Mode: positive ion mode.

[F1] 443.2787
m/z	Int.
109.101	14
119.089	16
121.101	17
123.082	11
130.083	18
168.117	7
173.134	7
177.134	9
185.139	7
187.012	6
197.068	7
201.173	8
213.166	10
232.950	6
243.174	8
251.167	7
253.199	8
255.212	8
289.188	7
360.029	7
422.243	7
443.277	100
Ion C25H40NaO5+, likely [M+Na]+ of C25H40O5; structure open. Likely class: Steroids and steroid derivatives. Another ion of the same compound would help confirm this. Eluted at 5.7 min.
Fragment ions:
123.082 C8H11O+
173.134 C13H17+
213.166 C16H21+
251.167 C15H23O3+
253.199 C19H25+
443.277 precursor

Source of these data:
MS platform: maXis
Study design: Synthetic mixtures of conjugated bile acids were made by coupling bile acids with amino acids and analysed by LC-MS/MS to build reference spectra. These standards support reverse metabolomics searches of public data. There are no biological groups to compare.
Material: synthetic conjugated bile acid mixture (bile acids CA, CDCA, DCA, HDCA, UDCA, muricholic acids with amino acids)
Method: maXis Q-ToF LC-MS/MS
Run type: standard
Title: Synthetic Conjugated Bile Acid Mixtures qtof
Tags: bile acids, synthesis, standards
Accession: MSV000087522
